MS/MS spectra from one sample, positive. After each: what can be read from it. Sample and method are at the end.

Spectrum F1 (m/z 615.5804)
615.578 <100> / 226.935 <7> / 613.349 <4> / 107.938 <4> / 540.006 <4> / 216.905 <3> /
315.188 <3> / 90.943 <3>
Likely inorganic or metal-containing ion. A better scan would help confirm this. Confidence 0.78. It comes off at 541 s.

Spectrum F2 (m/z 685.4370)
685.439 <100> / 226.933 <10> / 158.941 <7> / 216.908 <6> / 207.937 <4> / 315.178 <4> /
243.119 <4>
Best ion formula, uncertain: C42H63NaO4P+. This ion alone may not settle the call. It comes off at 542 s.

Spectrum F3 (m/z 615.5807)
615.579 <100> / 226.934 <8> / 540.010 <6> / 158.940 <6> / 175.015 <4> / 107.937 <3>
Likely inorganic or metal-containing ion. Confidence 0.80. It comes off at 542 s.

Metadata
Organism listed for the study: Skin microbe isolates
Mass spectrometer: impact HD
Preparation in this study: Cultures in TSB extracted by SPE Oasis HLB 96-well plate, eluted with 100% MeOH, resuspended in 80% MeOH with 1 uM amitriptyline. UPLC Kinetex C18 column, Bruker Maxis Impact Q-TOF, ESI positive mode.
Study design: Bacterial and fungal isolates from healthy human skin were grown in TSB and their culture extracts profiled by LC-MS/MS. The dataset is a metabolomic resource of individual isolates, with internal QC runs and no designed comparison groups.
Medium: TSB
Material: culture extract of skin isolate
Extract: SPE HLB, 100% MeOH elution
Setting: human skin isolate
Title: Human Skin Microbiome Isolates
